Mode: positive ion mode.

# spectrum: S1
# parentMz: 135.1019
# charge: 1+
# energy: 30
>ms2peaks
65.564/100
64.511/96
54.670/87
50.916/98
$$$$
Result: Best ion formula, uncertain: C6H15O3+. A better scan would help confirm this. Some main peaks are unassigned, so the spectrum may be mixed. Eluted at 885 s.

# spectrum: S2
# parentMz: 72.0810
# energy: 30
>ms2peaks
72.081/100 <C4H10N+ precursor>
57.058/6
56.892/2
55.055/20 <C4H7+>
51.979/3
$$$$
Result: The ion is C4H10N+. Eluted at 886 s.

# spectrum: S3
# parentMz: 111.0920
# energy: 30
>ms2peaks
111.092/100 <C6H11N2+ precursor>
70.065/19 <C4H8N+>
50.906/1
$$$$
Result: The ion is C6H11N2+. A better scan would help confirm this. Eluted at 887 s.

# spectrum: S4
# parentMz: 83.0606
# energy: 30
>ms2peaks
83.061/100 <C4H7N2+ precursor>
56.050/3 <C3H6N+>
55.055/1
$$$$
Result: Ion C4H7N2+, likely [M+H]+ of C4H6N2; structure open. A better scan would help confirm this. Eluted at 887 s.
Structure candidates for C4H6N2 [M+H]+, most likely first: Fomepizole, Cc1cn[nH]c1 34%; 4-methylimidazole, Cc1cnc[nH]1 6%; other 60%

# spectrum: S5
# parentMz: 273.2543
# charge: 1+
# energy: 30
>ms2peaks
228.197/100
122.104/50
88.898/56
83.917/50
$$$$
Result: Best ion formula, uncertain: C15H33N2O2+. A better scan would help confirm this. Some main peaks are unassigned, so the spectrum may be mixed. Eluted at 887 s.

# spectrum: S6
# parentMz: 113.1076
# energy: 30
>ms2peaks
113.108/53 <C6H13N2+ precursor>
96.081/99 <C6H10N+>
78.532/11
76.746/12
70.065/100 <C4H8N+>
67.873/11
59.210/13
55.135/11
$$$$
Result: The ion is C6H13N2+. Eluted at 888 s.
Structure candidates for C6H12N2 [M+H]+, most likely first: 2,4,5-trimethyl-2,3-dihydro-1H-imidazole, CC1=C(C)NC(C)N1 9%; 5,6-dimethyl-1,2,3,6-tetrahydropyrazine, CC1=NCCNC1C 9%; 1,2,3,6,7,8-hexahydro-1,4-diazocine, C1=NCCNCCC1 7%; 1-[(2R)-pyrrolidin-2-yl]ethanimine, CC(=N)C1CCCN1 3%; other 72%

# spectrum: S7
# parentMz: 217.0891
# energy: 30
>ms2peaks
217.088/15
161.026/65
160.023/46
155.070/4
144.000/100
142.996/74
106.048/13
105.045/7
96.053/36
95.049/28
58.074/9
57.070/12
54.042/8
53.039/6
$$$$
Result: Likely magnesium adduct ion: MgC4H16N3O4Na+. Eluted at 888 s.

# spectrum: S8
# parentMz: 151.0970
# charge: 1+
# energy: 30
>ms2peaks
151.096/8 <C6H15O4+ precursor>
100.295/4
89.060/100 <C4H9O2+>
82.349/3
53.499/4
$$$$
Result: The ion is C6H15O4+. A better scan would help confirm this. Eluted at 889 s.
Structure candidates for C6H14O4 [M+H]+, most likely first: Triethylene glycol, OCCOCCOCCO 19%; other 81%

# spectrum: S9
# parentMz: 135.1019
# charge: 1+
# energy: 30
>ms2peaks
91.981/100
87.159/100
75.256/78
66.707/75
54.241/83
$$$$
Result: The ion is C6H15O3+. A better scan would help confirm this. Some main peaks are unassigned, so the spectrum may be mixed. Eluted at 889 s.

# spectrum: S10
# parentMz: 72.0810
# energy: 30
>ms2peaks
72.081/100 <C4H10N+ precursor>
67.026/3
57.058/3
56.145/3
55.055/26 <C4H7+>
50.782/2
$$$$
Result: The ion is C4H10N+. Eluted at 890 s.

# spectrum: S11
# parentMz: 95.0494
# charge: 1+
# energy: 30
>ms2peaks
95.049/100 <C6H7O+ precursor>
75.007/10
67.055/18 <C5H7+>
$$$$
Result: Tentatively Phenol, Oc1ccccc1 (C6H6O, [M+H]+). A better scan would help confirm this. Eluted at 890 s.
Structure candidates for C6H6O [M+H]+, most likely first: Phenol, Oc1ccccc1 64%; bicyclo[2.2.0]hex-5-en-2-one, O=C1CC2C=CC12 3%; other 33%

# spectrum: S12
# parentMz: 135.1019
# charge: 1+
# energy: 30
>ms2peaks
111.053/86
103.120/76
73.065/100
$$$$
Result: Ion C6H15O3+, likely [M+H]+ of C6H14O3; structure open. Some main peaks are unassigned, so the spectrum may be mixed. Eluted at 892 s.

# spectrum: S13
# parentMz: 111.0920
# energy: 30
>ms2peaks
111.092/100 <C6H11N2+ precursor>
80.249/1
70.065/20 <C4H8N+>
69.070/1 <C5H9+>
$$$$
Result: The ion is C6H11N2+. Eluted at 893 s.

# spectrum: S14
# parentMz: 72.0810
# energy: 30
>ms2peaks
72.081/100 <C4H10N+ precursor>
69.725/3
61.824/3
60.878/3
58.269/3
57.058/6
55.055/21 <C4H7+>
51.740/3
$$$$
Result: The ion is C4H10N+. Eluted at 893 s.

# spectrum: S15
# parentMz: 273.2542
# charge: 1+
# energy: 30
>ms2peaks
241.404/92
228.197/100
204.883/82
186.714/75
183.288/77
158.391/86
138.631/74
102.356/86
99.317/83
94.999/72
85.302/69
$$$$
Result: Best ion formula, uncertain: C15H33N2O2+. A better scan would help confirm this. Some main peaks are unassigned, so the spectrum may be mixed. Eluted at 894 s.

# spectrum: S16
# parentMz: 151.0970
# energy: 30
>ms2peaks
128.645/3
89.060/100 <C4H9O2+>
79.036/3
64.246/3
52.000/3
$$$$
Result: Ion C6H15O4+, likely [M+H]+ of C6H14O4; structure open. Likely class: Organooxygen compounds. Eluted at 895 s.
Structure candidates for C6H14O4 [M+H]+, most likely first: Triethylene glycol, OCCOCCOCCO 41%; other 59%

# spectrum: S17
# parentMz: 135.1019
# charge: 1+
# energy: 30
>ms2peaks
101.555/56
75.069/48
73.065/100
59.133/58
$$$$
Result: The ion is C6H15O3+. A better scan would help confirm this. Some main peaks are unassigned, so the spectrum may be mixed. Eluted at 895 s.

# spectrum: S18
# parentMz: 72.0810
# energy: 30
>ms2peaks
72.081/100 <C4H10N+ precursor>
57.058/5
55.055/28 <C4H7+>
51.165/3
$$$$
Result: The ion is C4H10N+. Eluted at 896 s.

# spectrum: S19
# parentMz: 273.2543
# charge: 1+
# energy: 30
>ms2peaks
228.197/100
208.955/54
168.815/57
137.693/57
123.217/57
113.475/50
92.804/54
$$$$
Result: Best ion formula, uncertain: C15H33N2O2+. Some main peaks are unassigned, so the spectrum may be mixed. Eluted at 897 s.

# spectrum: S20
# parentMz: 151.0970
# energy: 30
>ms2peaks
137.853/3
89.060/100 <C4H9O2+>
56.056/3
$$$$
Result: Ion C6H15O4+, likely [M+H]+ of C6H14O4; structure open. Eluted at 898 s.
Structure candidates for C6H14O4 [M+H]+, most likely first: Triethylene glycol, OCCOCCOCCO 41%; other 59%

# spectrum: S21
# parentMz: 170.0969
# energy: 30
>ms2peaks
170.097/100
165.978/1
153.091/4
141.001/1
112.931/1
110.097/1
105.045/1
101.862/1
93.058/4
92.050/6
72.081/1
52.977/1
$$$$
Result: The ion is C12H12N+. Eluted at 899 s.

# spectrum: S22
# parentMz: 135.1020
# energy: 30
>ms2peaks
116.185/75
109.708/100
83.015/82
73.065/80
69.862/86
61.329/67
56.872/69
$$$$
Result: The ion is C6H15O3+. A better scan would help confirm this. Some main peaks are unassigned, so the spectrum may be mixed. Eluted at 899 s.

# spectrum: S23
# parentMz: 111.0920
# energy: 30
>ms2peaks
111.092/100 <C6H11N2+ precursor>
82.450/1
70.065/21 <C4H8N+>
66.847/1
66.749/1
$$$$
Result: The ion is C6H11N2+. A better scan would help confirm this. Eluted at 899 s.

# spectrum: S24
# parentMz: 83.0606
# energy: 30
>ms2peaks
83.061/100 <C4H7N2+ precursor>
56.050/2 <C3H6N+>
55.055/1
$$$$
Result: Ion C4H7N2+, likely [M+H]+ of C4H6N2; structure open. Eluted at 900 s.
Structure candidates for C4H6N2 [M+H]+, most likely first: Fomepizole, Cc1cn[nH]c1 35%; 4-methylimidazole, Cc1cnc[nH]1 5%; N-methylpyrazole, Cn1cccn1 4%; 5-methyl-1H-pyrazole, Cc1ccn[nH]1 3%; 1-Methylimidazole, Cn1ccnc1 3%; other 50%

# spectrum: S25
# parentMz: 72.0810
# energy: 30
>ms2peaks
72.081/100 <C4H10N+ precursor>
67.754/4
57.058/3
55.055/22 <C4H7+>
$$$$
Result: The ion is C4H10N+. Eluted at 900 s.

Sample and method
MS platform: Thermo Q Exactive Plus Orbitrap
Run type: pooled QC
Method: HILIC, positive mode
Run details: material: Jejunum
Project: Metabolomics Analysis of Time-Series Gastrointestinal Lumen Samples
